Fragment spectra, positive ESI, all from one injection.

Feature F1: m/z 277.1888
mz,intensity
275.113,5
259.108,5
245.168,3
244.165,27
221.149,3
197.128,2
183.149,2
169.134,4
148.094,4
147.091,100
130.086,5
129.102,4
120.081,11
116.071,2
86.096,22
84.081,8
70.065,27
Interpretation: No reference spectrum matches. No formula scored well. Fragments with one fitting formula: 147.091 C9H11N2+, 86.096 C5H12N+, 84.081 C5H10N+, 70.065 C4H8N+. Possible markers: 86.096 (leucine or isoleucine immonium), 70.065 (proline immonium). Observed at 76 s.

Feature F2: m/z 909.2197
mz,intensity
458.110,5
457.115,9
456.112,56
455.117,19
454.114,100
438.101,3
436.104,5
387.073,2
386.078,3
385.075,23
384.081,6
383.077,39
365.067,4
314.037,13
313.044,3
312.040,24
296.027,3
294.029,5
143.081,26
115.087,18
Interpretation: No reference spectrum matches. No formula scored well. Fragments with one fitting formula: 143.081 C6H11N2O2+, 115.087 C5H11N2O+. Observed at 86 s.

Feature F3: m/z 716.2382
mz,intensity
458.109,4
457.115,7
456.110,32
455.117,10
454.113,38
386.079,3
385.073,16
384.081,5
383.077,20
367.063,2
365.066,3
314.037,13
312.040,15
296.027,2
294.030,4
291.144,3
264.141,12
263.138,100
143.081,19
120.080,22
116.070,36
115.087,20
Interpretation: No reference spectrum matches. No formula scored well. Fragments with one fitting formula: 143.081 C6H11N2O2+, 120.080 C8H10N+, 116.070 C5H10NO2+, 115.087 C5H11N2O+. Possible markers: 120.080 (phenylalanine immonium). Observed at 89 s.

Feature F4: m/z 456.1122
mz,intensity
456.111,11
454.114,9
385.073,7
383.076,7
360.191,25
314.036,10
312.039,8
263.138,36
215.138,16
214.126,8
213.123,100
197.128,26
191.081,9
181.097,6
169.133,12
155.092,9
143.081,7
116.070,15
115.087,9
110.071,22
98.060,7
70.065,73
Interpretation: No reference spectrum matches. No formula scored well. Fragments with one fitting formula: 169.133 C9H17N2O+, 155.092 C6H11N4O+, 143.081 C6H11N2O2+, 116.070 C5H10NO2+, 115.087 C5H11N2O+, 110.071 C5H8N3+, 70.065 C4H8N+. Possible markers: 110.071 (histidine immonium), 70.065 (proline immonium). Observed at 156 s.

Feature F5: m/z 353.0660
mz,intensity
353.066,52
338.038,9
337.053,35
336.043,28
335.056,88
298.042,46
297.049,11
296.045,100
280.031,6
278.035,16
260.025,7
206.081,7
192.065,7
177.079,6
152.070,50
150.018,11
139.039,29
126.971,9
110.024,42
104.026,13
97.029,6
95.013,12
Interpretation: Ion formula probably C13H19Cl2N2O5+. Observed at 176 s.
Peak formulas, by exact mass: 353.066: C13H19Cl2N2O5+ precursor; 335.056: C13H17Cl2N2O4+ (H2O lost); 296.045: C11H16Cl2NO4+ (C2H3NO lost); 278.035: C11H14Cl2NO3+ (C2H5NO2 lost); 260.025: C11H12Cl2NO2+ (C2H7NO3 lost); 206.081: C11H12NO3+; 192.065: C10H10NO3+; 177.079: C7H14ClN2O+; 152.070: C8H10NO2+; 150.018: C7H4NO3+; 139.039: C7H7O3+; 126.971: C3H5Cl2O+; 110.024: C5H4NO2+; 104.026: C4H7ClN+; 97.029: C5H5O2+; 95.013: C5H3O2+
Chance of each structure for C13H18Cl2N2O5 [M+H]+: CC1(C(Cl)Cl)OC(=O)C2=C(O)CC(O)CC2C1NC(=O)CN (in silico), p=0.22; something else, p=0.78

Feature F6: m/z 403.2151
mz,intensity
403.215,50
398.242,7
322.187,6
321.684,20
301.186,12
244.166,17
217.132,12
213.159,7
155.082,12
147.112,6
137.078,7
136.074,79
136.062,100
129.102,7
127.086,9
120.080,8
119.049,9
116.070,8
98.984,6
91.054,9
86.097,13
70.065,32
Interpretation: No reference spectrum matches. No formula scored well. Fragments with one fitting formula: 155.082 C7H11N2O2+, 147.112 C6H15N2O2+, 129.102 C6H13N2O+, 120.080 C8H10N+, 91.054 C7H7+, 86.097 C5H12N+, 70.065 C4H8N+. Possible markers: 70.065 (proline immonium). Observed at 188 s.

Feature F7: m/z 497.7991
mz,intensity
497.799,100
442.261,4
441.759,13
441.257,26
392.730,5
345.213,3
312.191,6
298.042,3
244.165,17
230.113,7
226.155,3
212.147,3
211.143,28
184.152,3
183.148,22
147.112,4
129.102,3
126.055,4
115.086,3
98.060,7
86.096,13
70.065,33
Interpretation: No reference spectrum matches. No formula scored well. Fragments with one fitting formula: 147.112 C6H15N2O2+, 129.102 C6H13N2O+, 126.055 C6H8NO2+, 115.086 C5H11N2O+, 98.060 C5H8NO+, 86.096 C5H12N+, 70.065 C4H8N+. Possible markers: 86.096 (leucine or isoleucine immonium), 70.065 (proline immonium). Observed at 198 s.

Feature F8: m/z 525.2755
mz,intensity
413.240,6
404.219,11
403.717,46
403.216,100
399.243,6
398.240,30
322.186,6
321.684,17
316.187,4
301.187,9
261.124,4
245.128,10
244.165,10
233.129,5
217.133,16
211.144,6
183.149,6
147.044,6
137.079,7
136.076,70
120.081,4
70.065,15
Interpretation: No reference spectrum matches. No formula scored well. Fragments with one fitting formula: 136.076 C8H10NO+, 70.065 C4H8N+. Possible markers: 136.076 (tyrosine immonium), 70.065 (proline immonium). Observed at 218 s.

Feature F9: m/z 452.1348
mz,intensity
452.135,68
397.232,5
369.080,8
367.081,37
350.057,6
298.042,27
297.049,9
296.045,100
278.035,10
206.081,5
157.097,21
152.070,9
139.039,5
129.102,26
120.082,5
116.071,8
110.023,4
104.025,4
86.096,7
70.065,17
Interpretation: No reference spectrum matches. Formula candidates: C25H18N5O4+ (score 0.22, explains 89%). Fragments with one fitting formula: 157.097 C7H13N2O2+, 139.039 C7H7O3+, 116.071 C5H10NO2+, 86.096 C5H12N+, 70.065 C4H8N+. Possible markers: 70.065 (proline immonium). Observed at 222 s.

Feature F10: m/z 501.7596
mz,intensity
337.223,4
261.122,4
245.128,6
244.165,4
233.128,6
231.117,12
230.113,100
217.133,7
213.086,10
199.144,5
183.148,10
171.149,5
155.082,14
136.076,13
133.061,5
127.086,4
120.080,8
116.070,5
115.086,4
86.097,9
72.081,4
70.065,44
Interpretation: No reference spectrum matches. No formula scored well. Fragments with one fitting formula: 155.082 C7H11N2O2+, 136.076 C8H10NO+, 120.080 C8H10N+, 86.097 C5H12N+, 70.065 C4H8N+. Possible markers: 70.065 (proline immonium). Observed at 261 s.

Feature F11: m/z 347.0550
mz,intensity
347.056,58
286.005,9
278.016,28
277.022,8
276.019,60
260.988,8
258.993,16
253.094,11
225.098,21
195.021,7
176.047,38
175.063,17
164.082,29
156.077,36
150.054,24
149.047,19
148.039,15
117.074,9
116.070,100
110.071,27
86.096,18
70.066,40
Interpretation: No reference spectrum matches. No formula scored well. Fragments with one fitting formula: 116.070 C5H10NO2+, 110.071 C5H8N3+, 86.096 C5H12N+, 70.066 C4H8N+. Possible markers: 110.071 (histidine immonium), 86.096 (leucine or isoleucine immonium), 70.066 (proline immonium). Observed at 270 s.

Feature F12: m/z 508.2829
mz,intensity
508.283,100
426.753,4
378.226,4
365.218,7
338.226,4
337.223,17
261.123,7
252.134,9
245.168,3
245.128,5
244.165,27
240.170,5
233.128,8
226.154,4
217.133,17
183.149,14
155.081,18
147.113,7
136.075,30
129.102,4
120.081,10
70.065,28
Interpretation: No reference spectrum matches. Formula candidates: C26H42N3O5S+ (score 0.23, explains 97%). Fragments with one fitting formula: 155.081 C7H11N2O2+, 147.113 C6H15N2O2+, 136.075 C8H10NO+, 129.102 C6H13N2O+, 120.081 C8H10N+, 70.065 C4H8N+. Possible markers: 136.075 (tyrosine immonium), 120.081 (phenylalanine immonium), 70.065 (proline immonium). Observed at 280 s.

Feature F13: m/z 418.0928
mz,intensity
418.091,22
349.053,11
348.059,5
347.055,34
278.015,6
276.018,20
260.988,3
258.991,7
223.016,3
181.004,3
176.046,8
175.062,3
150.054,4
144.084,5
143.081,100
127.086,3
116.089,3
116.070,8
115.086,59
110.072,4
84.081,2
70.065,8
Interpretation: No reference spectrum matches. No formula scored well. Fragments with one fitting formula: 143.081 C6H11N2O2+, 116.070 C5H10NO2+, 115.086 C5H11N2O+, 70.065 C4H8N+. Observed at 292 s.

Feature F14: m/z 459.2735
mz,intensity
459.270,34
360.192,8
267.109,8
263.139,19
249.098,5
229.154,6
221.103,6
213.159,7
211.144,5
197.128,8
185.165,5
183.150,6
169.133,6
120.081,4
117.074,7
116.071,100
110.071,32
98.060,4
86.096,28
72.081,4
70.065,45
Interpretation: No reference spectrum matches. No formula scored well. Fragments with one fitting formula: 169.133 C9H17N2O+, 116.071 C5H10NO2+, 110.071 C5H8N3+, 86.096 C5H12N+, 70.065 C4H8N+. Possible markers: 110.071 (histidine immonium), 86.096 (leucine or isoleucine immonium), 70.065 (proline immonium). Observed at 295 s.

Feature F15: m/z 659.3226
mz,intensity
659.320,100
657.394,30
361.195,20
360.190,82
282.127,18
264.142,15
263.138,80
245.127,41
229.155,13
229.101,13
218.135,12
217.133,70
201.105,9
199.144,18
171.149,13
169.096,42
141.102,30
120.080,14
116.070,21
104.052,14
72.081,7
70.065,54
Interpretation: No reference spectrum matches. No formula scored well. Fragments with one fitting formula: 120.080 C8H10N+, 116.070 C5H10NO2+, 72.081 C4H10N+, 70.065 C4H8N+. Possible markers: 120.080 (phenylalanine immonium), 70.065 (proline immonium). Observed at 297 s.

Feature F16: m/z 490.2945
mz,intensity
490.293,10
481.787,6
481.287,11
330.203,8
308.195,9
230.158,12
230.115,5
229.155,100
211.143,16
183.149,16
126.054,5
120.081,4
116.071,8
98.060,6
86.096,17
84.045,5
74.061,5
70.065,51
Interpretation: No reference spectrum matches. Formula candidates: C23H44N3O6S+ (score 0.35, explains 91%). Fragments with one fitting formula: 116.071 C5H10NO2+, 98.060 C5H8NO+, 86.096 C5H12N+, 84.045 C4H6NO+, 70.065 C4H8N+. Possible markers: 86.096 (leucine or isoleucine immonium), 70.065 (proline immonium). Observed at 303 s.

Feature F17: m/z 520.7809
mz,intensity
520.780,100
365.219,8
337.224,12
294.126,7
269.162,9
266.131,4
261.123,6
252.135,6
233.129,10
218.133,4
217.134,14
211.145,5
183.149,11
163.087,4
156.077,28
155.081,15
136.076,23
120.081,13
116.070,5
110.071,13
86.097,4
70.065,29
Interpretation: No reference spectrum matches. No formula scored well. Fragments with one fitting formula: 156.077 C6H10N3O2+, 136.076 C8H10NO+, 120.081 C8H10N+, 116.070 C5H10NO2+, 110.071 C5H8N3+, 86.097 C5H12N+, 70.065 C4H8N+. Possible markers: 136.076 (tyrosine immonium), 120.081 (phenylalanine immonium), 110.071 (histidine immonium). Observed at 304 s.

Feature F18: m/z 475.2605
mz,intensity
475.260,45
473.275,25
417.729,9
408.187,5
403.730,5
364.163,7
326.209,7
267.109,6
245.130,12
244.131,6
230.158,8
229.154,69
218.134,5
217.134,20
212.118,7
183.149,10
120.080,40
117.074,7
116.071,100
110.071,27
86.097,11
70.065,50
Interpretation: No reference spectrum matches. No formula scored well. Fragments with one fitting formula: 120.080 C8H10N+, 116.071 C5H10NO2+, 110.071 C5H8N3+, 86.097 C5H12N+, 70.065 C4H8N+. Possible markers: 120.080 (phenylalanine immonium), 110.071 (histidine immonium), 70.065 (proline immonium). Observed at 306 s.

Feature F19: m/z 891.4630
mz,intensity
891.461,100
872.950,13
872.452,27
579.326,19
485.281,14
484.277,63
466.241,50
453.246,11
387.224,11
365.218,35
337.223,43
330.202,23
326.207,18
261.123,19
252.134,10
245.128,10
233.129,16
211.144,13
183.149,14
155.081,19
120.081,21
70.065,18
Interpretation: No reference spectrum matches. No formula scored well. Fragments with one fitting formula: 155.081 C7H11N2O2+, 120.081 C8H10N+, 70.065 C4H8N+. Possible markers: 120.081 (phenylalanine immonium), 70.065 (proline immonium). Observed at 311 s.

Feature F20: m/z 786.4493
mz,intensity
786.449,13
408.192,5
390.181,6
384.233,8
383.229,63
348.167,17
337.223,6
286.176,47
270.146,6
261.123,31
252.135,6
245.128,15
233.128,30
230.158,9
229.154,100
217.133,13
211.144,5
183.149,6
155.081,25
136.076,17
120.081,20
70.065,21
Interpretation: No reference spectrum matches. No formula scored well. Fragments with one fitting formula: 136.076 C8H10NO+, 120.081 C8H10N+, 70.065 C4H8N+. Possible markers: 136.076 (tyrosine immonium), 120.081 (phenylalanine immonium), 70.065 (proline immonium). Observed at 344 s.

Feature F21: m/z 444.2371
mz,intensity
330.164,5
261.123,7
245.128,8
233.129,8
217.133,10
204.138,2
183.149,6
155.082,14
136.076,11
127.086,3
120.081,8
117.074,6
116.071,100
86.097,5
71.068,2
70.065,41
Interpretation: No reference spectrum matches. No formula scored well. Fragments with one fitting formula: 155.082 C7H11N2O2+, 136.076 C8H10NO+, 120.081 C8H10N+, 116.071 C5H10NO2+, 86.097 C5H12N+, 70.065 C4H8N+. Possible markers: 70.065 (proline immonium). Observed at 350 s.

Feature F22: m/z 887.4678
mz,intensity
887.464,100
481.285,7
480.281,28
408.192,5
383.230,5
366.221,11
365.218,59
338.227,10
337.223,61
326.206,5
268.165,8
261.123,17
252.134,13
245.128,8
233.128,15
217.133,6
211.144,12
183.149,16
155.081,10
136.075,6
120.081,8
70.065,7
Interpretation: Ion C46H63N8O10+, likely [M+H]+ of C46H62N8O10; structure open. Likely class: Carboxylic acids and derivatives. Observed at 358 s.
Peak formulas, by exact mass: 887.464: C46H63N8O10+ precursor; 326.206: C16H28N3O4+; 268.165: C13H22N3O3+; 261.123: C14H17N2O3+; 252.134: C12H18N3O3+; 245.128: C14H17N2O2+; 233.128: C13H17N2O2+; 217.133: C13H17N2O+; 211.144: C11H19N2O2+; 183.149: C10H19N2O+; 155.081: C7H11N2O2+; 136.075: C8H10NO+; 120.081: C8H10N+; 70.065: C4H8N+
Chance of each structure for C46H62N8O10 [M+H]+: CCC(C)C(NC(=O)C1CCCN1C(=O)CNC(=O)C1CCCN1C(=O)C(Cc1ccccc1)NC(=O)C1CCCN1C(=O)C(N)Cc1ccc(O)cc1)C(=O)N1CCCC1C(=O)O, p=0.30; CC(C)CC(NC(=O)C1CCCN1C(=O)CNC(=O)C1CCCN1C(=O)C(Cc1ccccc1)NC(=O)C1CCCN1C(=O)C(N)Cc1ccc(O)cc1)C(=O)N1CCCC1C(=O)O (in silico), p=0.03; something else, p=0.67

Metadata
Source: Burkholderia
Instrument: impact
Medium: LB
Strain: Burkholderia multivorans CF-1
Extract: solid-phase extraction
Time: 24 h
Title: Burkholderia trimethoprim LB
Repository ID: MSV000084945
